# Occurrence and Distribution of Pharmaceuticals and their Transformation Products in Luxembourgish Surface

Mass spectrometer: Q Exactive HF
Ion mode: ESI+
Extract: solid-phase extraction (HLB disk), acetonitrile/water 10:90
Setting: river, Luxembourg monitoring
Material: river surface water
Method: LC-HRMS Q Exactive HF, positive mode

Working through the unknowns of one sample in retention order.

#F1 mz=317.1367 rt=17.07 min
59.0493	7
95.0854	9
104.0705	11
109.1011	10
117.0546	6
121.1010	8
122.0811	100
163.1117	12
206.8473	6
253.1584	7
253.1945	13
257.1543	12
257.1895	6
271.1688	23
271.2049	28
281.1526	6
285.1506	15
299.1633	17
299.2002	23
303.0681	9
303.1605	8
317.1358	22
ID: By mass alone: 122.0811 C4H12NO3+, 121.1010 C9H13+, 117.0546 C5H9O3+, 109.1011 C8H13+, 104.0705 C4H10NO2+, 95.0854 C7H11+, 59.0493 C3H7O+. Formula: undetermined. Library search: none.

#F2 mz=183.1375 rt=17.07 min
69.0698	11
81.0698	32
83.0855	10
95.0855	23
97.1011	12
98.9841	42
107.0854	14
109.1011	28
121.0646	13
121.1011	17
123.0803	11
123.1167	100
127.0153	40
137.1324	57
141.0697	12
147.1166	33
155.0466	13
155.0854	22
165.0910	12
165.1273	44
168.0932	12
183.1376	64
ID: Likely formula C11H18O2 ([M+H]+, ion C11H19O2+).
Possible structures for C11H18O2 [M+H]+ (probability): 0.15 6-(3-hexenyl)tetrahydro-2H-pyran-2-one, CCC=CCCC1CCCC(=O)O1; 0.06 4-Hydroxy-4-methyl-7-decenoic acid gamma-lactone, CCC=CCCC1(C)CCC(=O)O1; 0.79 not listed
Peak assignments: m/z 183.1376 C11H19O2+ precursor; m/z 165.1273 C11H17O+ (H2O lost); m/z 147.1166 C11H15+ (2 H2O lost); m/z 137.1324 C10H17+ (CH2O2 lost); m/z 123.1167 C9H15+ (C2H4O2 lost); m/z 123.0803 C8H11O+ (C3H8O lost); m/z 121.1011 C9H13+ (C2H6O2 lost); m/z 121.0646 C8H9O+ (C3H10O lost); m/z 109.1011 C8H13+ (C3H6O2 lost); m/z 107.0854 C8H11+ (C3H8O2 lost); m/z 97.1011 C7H13+ (C4H6O2 lost); m/z 95.0855 C7H11+ (C4H8O2 lost); m/z 83.0855 C6H11+ (C5H8O2 lost); m/z 81.0698 C6H9+ (C5H10O2 lost); m/z 69.0698 C5H9+ (C6H10O2 lost)

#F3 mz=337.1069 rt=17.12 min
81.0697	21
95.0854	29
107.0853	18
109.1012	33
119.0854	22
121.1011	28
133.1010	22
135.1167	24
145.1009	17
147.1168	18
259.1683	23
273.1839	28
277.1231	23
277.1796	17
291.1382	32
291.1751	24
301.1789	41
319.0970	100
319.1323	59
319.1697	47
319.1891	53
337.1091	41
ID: Best ion formula, uncertain: C15H22NaO5S+. This ion alone may not settle the call.
Peak assignments: m/z 337.1091 C15H22NaO5S+ precursor; m/z 319.0970 C15H20NaO4S+ (H2O lost); m/z 147.1168 C11H15+ (C4H7NaO5S lost); m/z 145.1009 C11H13+ (C4H9NaO5S lost); m/z 135.1167 C10H15+; m/z 133.1010 C10H13+; m/z 121.1011 C9H13+; m/z 119.0854 C9H11+; m/z 109.1012 C8H13+; m/z 107.0853 C8H11+; m/z 95.0854 C7H11+; m/z 81.0697 C6H9+

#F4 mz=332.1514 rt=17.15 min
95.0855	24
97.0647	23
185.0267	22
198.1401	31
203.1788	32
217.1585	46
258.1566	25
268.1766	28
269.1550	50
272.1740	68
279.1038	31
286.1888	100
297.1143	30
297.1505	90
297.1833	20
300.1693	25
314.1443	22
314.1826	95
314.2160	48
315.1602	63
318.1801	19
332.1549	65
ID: Best ion formula, uncertain: C15H26NO5S+. This scan alone may not settle the call.

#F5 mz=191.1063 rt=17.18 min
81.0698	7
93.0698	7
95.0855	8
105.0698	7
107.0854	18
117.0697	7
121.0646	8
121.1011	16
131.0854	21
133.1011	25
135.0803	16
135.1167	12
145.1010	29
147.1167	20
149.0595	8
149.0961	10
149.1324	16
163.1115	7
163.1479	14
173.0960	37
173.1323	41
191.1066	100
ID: The ion is C12H15O2+.
Peak assignments: m/z 191.1066 C12H15O2+ precursor; m/z 173.0960 C12H13O+ (H2O lost); m/z 163.1115 C11H15O+ (CO lost); m/z 149.0961 C10H13O+ (C2H2O lost); m/z 149.0595 C9H9O2+ (C3H6 lost); m/z 147.1167 C11H15+ (CO2 lost); m/z 145.1010 C11H13+ (CH2O2 lost); m/z 135.1167 C10H15+ (C2O2 lost); m/z 135.0803 C9H11O+ (C3H4O lost); m/z 133.1011 C10H13+ (C2H2O2 lost); m/z 131.0854 C10H11+ (C2H4O2 lost); m/z 121.1011 C9H13+ (C3H2O2 lost); m/z 121.0646 C8H9O+ (C4H6O lost); m/z 117.0697 C9H9+ (C3H6O2 lost); m/z 107.0854 C8H11+ (C4H4O2 lost); m/z 105.0698 C8H9+ (C4H6O2 lost); m/z 95.0855 C7H11+ (C5H4O2 lost); m/z 93.0698 C7H9+ (C5H6O2 lost); m/z 81.0698 C6H9+ (C6H6O2 lost)

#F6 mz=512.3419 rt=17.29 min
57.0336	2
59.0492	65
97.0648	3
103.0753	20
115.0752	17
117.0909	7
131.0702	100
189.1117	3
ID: Best ion formula, uncertain: C24H50NO10+.
Peak assignments: m/z 131.0702 C6H11O3+; m/z 117.0909 C6H13O2+; m/z 115.0752 C6H11O2+; m/z 103.0753 C5H11O2+; m/z 59.0492 C3H7O+

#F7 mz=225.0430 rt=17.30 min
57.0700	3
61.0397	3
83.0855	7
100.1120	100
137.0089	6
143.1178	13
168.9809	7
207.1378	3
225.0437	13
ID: By mass alone: 83.0855 C6H11+. Formula: undetermined. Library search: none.

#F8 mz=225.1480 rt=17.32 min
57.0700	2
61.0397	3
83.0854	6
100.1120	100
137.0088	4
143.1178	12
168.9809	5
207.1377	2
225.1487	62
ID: Best ion formula, uncertain: C13H21O3+. This scan alone may not settle the call.

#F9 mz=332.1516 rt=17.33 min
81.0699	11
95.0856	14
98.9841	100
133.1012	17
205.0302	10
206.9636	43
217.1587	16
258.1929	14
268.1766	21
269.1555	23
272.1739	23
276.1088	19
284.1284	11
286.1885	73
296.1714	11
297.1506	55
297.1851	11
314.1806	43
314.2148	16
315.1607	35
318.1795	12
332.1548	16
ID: Best ion formula, uncertain: C15H26NO5S+. This scan alone may not settle the call. Much of the strong signal is not assigned to this ion.

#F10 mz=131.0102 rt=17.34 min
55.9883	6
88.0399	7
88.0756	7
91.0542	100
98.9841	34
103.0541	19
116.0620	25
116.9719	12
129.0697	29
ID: Likely inorganic or metal-containing ion. This scan alone may not settle the call.

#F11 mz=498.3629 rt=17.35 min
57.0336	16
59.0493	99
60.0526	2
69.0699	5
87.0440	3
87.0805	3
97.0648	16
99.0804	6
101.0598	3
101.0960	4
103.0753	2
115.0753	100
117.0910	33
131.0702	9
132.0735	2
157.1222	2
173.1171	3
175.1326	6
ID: Likely formula C24H48O9 ([M+NH4]+, ion C24H52NO9+). Class: Organooxygen compounds.
Peak assignments: m/z 175.1326 C9H19O3+; m/z 131.0702 C6H11O3+; m/z 117.0910 C6H13O2+; m/z 115.0753 C6H11O2+; m/z 99.0804 C6H11O+; m/z 97.0648 C6H9O+; m/z 69.0699 C5H9+; m/z 59.0493 C3H7O+; m/z 57.0336 C3H5O+

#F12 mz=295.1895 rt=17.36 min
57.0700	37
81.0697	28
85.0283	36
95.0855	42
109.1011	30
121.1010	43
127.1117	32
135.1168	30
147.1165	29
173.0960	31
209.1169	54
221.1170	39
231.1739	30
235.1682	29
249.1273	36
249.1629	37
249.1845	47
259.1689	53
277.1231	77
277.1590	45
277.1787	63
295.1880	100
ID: Likely formula C17H26O4 ([M+H]+, ion C17H27O4+).
Peak assignments: m/z 295.1880 C17H27O4+ precursor; m/z 277.1787 C17H25O3+ (H2O lost); m/z 259.1689 C17H23O2+ (2 H2O lost); m/z 249.1845 C16H25O2+ (CH2O2 lost); m/z 235.1682 C15H23O2+ (C2H4O2 lost); m/z 231.1739 C16H23O+ (CH2O2 + H2O lost); m/z 221.1170 C13H17O3+ (C4H10O lost); m/z 209.1169 C12H17O3+ (C5H10O lost); m/z 147.1165 C11H15+ (C6H12O4 lost); m/z 135.1168 C10H15+ (C7H12O4 lost); m/z 127.1117 C8H15O+ (C9H12O3 lost); m/z 121.1010 C9H13+ (C8H14O4 lost); m/z 109.1011 C8H13+ (C9H14O4 lost); m/z 95.0855 C7H11+; m/z 85.0283 C4H5O2+; m/z 81.0697 C6H9+; m/z 57.0700 C4H9+

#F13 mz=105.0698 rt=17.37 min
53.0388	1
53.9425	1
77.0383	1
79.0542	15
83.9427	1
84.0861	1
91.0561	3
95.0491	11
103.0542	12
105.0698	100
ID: The ion is C8H9+.

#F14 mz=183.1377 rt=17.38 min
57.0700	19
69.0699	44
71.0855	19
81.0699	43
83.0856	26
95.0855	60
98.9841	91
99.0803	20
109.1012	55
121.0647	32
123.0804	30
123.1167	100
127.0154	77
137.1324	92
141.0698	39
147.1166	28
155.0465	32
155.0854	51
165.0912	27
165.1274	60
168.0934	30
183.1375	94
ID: Likely formula C11H18O2 ([M+H]+, ion C11H19O2+).
Possible structures for C11H18O2 [M+H]+ (probability): 0.15 6-(3-hexenyl)tetrahydro-2H-pyran-2-one, CCC=CCCC1CCCC(=O)O1; 0.06 4-Hydroxy-4-methyl-7-decenoic acid gamma-lactone, CCC=CCCC1(C)CCC(=O)O1; 0.79 not listed
Peak assignments: m/z 183.1375 C11H19O2+ precursor; m/z 165.1274 C11H17O+ (H2O lost); m/z 147.1166 C11H15+ (2 H2O lost); m/z 137.1324 C10H17+ (CH2O2 lost); m/z 123.1167 C9H15+ (C2H4O2 lost); m/z 123.0804 C8H11O+ (C3H8O lost); m/z 121.0647 C8H9O+ (C3H10O lost); m/z 109.1012 C8H13+ (C3H6O2 lost); m/z 99.0803 C6H11O+ (C5H8O lost); m/z 95.0855 C7H11+ (C4H8O2 lost); m/z 83.0856 C6H11+ (C5H8O2 lost); m/z 81.0699 C6H9+ (C5H10O2 lost); m/z 71.0855 C5H11+ (C6H8O2 lost); m/z 69.0699 C5H9+ (C6H10O2 lost); m/z 57.0700 C4H9+ (C7H10O2 lost)

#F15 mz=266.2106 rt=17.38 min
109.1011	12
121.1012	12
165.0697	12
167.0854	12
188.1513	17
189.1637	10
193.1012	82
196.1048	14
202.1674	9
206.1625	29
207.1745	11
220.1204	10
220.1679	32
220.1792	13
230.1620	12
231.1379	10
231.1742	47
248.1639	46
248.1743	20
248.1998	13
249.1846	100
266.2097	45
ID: Best ion formula, uncertain: C16H28NO2+.

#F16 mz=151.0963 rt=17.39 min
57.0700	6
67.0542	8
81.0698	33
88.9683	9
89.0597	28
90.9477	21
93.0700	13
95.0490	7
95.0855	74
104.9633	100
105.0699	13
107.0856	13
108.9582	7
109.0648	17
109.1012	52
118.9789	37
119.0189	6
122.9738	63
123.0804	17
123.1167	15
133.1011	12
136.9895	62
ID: Likely formula C6H14O4 ([M+H]+, ion C6H15O4+). Much of the strong signal is not assigned to this ion.

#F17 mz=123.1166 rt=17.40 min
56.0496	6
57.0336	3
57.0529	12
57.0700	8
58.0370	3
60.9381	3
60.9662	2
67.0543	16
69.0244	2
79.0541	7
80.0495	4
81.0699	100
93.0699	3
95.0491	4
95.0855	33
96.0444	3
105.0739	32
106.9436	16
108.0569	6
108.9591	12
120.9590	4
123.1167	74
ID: The ion is C9H15+. This scan alone may not settle the call.
Peak assignments: m/z 123.1167 C9H15+ precursor; m/z 95.0855 C7H11+ (C2H4 lost); m/z 81.0699 C6H9+ (C3H6 lost); m/z 79.0541 C6H7+ (C3H8 lost); m/z 67.0543 C5H7+ (C4H8 lost); m/z 57.0700 C4H9+ (C5H6 lost)

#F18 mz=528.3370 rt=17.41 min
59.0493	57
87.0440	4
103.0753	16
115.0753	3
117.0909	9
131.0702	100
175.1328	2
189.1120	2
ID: Likely formula C24H46O11 ([M+NH4]+, ion C24H50NO11+).
Peak assignments: m/z 131.0702 C6H11O3+; m/z 117.0909 C6H13O2+; m/z 103.0753 C5H11O2+; m/z 59.0493 C3H7O+

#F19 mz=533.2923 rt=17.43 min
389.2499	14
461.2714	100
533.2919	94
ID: Best ion formula, uncertain: C24H46NaO11+.
Peak assignments: m/z 533.2919 C24H46NaO11+ precursor; m/z 389.2499 C18H38NaO7+ (C6H8O4 lost)

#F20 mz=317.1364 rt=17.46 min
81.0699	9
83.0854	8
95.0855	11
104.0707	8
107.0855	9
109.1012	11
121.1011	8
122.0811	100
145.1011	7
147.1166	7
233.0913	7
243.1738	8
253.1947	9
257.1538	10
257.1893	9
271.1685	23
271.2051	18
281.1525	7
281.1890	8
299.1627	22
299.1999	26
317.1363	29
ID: Best ion formula, uncertain: C18H21O5+. The call may need more than this one scan.

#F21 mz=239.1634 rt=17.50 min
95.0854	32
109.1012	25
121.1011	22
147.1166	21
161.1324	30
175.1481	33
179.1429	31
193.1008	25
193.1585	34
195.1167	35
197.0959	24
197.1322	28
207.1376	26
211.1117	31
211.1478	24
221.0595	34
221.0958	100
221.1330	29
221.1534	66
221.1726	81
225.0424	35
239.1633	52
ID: The ion is C14H23O3+.

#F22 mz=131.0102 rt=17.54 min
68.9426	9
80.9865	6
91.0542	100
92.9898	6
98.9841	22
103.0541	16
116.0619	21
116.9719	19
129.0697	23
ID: Likely inorganic or metal-containing ion. This scan alone may not settle the call.
